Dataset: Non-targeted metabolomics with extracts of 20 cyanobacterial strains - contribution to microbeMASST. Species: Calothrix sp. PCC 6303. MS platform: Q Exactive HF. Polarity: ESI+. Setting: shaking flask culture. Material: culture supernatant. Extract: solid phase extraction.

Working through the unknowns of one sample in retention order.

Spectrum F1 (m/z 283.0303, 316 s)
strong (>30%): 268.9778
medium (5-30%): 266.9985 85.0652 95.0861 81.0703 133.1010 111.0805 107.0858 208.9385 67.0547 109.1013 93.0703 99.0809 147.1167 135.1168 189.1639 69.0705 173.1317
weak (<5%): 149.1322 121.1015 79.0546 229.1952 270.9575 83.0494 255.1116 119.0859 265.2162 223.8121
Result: Likely inorganic or metal-containing ion. A better scan would help confirm this.

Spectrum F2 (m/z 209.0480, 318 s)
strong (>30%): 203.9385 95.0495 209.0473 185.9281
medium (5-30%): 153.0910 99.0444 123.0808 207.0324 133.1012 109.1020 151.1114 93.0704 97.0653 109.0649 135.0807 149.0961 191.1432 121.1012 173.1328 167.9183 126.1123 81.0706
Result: Likely inorganic or metal-containing ion. A better scan would help confirm this.

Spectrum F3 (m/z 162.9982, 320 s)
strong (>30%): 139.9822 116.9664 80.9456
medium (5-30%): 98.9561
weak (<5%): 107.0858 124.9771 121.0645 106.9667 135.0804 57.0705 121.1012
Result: Likely inorganic or metal-containing ion.

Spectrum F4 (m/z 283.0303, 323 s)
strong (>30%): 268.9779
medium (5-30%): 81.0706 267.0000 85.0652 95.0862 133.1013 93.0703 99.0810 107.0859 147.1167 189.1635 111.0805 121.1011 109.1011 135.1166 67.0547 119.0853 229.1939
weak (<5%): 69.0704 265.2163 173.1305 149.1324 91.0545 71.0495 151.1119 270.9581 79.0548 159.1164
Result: Likely inorganic or metal-containing ion. A better scan would help confirm this.

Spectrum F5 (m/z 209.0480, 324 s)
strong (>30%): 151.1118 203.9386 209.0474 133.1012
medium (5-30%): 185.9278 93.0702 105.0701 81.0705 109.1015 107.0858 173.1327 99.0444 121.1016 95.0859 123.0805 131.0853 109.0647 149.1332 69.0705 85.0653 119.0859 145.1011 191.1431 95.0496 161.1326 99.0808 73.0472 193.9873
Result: Likely inorganic or metal-containing ion. A better scan would help confirm this.

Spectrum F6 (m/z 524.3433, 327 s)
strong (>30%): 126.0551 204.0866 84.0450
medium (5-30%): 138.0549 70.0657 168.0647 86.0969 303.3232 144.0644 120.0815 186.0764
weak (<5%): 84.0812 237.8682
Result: Fragments with one fitting formula: 138.0549 C7H8NO2+, 126.0551 C6H8NO2+, 84.0450 C4H6NO+. Commonly read as 84.0450 (glutamate or glutamine fragment), though other structures fit.

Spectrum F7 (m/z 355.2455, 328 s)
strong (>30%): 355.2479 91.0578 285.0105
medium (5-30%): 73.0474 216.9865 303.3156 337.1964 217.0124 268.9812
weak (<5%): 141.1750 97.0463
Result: Likely siloxane background ion.

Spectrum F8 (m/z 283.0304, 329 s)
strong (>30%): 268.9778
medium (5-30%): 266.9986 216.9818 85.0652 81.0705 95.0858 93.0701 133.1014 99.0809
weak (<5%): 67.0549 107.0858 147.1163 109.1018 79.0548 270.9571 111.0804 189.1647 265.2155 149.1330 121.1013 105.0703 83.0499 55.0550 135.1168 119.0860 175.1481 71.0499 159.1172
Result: Likely inorganic or metal-containing ion. A better scan would help confirm this.

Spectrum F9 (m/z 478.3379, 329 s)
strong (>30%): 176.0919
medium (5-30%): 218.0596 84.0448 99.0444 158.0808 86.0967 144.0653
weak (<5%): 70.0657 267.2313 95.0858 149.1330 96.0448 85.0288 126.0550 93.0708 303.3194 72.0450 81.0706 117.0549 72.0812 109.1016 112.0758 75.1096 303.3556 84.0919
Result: Fragments with one fitting formula: 99.0444 C5H7O2+, 86.0967 C5H12N+, 84.0448 C4H6NO+. Formula candidates: C24H48NO8+, score 0.56.

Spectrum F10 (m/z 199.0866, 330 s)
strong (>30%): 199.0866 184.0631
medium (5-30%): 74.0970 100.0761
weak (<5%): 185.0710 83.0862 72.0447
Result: Best ion formula, uncertain: C12H11N2O+.
Chance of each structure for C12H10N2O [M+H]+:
  1-Methoxy-9h-pyrido[3,4-b]indole, COc1nccc2c1[nH]c1ccccc12 20%
  3-methoxy-9H-pyrido[3,4-b]indole, COc1cc2c(cn1)[nH]c1ccccc12 6%
  none of these 74%

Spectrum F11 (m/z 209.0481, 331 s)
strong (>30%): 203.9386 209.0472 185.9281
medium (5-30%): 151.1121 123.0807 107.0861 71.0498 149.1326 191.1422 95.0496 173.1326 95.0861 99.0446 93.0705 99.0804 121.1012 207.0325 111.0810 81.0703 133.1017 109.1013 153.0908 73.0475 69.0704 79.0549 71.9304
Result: Likely inorganic or metal-containing ion. A better scan would help confirm this.

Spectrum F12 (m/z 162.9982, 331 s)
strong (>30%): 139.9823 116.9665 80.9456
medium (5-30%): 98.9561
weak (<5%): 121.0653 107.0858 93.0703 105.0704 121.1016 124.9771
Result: Likely inorganic or metal-containing ion.

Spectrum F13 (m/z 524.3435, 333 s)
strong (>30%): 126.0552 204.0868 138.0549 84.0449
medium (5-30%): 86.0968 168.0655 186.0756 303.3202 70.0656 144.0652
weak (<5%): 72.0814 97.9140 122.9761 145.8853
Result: Best ion formula, uncertain: C26H46N5O6+. Another ion of the same compound would help confirm this.

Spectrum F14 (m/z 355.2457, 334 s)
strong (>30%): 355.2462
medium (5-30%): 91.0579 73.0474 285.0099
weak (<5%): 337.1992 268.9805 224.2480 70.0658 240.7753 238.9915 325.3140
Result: Likely siloxane background ion.

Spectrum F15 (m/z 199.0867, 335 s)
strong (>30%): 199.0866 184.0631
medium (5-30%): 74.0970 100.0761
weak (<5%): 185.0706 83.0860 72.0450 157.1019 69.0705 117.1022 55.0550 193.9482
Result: Best ion formula, uncertain: C12H11N2O+.
Chance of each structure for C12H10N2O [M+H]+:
  1-Methoxy-9h-pyrido[3,4-b]indole, COc1nccc2c1[nH]c1ccccc12 20%
  3-methoxy-9H-pyrido[3,4-b]indole, COc1cc2c(cn1)[nH]c1ccccc12 6%
  none of these 74%

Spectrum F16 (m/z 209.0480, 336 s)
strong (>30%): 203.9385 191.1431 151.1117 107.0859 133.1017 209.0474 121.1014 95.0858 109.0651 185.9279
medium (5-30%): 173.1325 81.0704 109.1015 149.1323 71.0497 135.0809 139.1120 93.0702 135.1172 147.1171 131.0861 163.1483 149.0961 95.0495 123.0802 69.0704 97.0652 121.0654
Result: Likely inorganic or metal-containing ion. A better scan would help confirm this.

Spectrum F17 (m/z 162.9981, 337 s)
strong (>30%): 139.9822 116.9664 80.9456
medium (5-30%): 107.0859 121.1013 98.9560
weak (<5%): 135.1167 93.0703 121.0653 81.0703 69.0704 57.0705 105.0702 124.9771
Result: Likely inorganic or metal-containing ion. A better scan would help confirm this.

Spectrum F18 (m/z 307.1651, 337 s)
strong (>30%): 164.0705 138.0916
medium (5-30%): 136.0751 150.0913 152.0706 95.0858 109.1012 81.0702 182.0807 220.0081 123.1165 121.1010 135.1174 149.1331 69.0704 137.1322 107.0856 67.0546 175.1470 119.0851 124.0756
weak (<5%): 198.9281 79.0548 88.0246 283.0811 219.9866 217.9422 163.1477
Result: Best ion formula, uncertain: C16H23N2O4+.

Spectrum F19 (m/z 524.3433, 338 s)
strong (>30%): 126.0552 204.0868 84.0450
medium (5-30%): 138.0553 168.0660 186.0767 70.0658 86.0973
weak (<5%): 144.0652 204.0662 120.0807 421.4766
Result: Fragments with one fitting formula: 138.0553 C7H8NO2+, 126.0552 C6H8NO2+, 84.0450 C4H6NO+. Commonly read as 84.0450 (glutamate or glutamine fragment), though other structures fit. Formula candidates: C25H50NO10+, score 0.80.
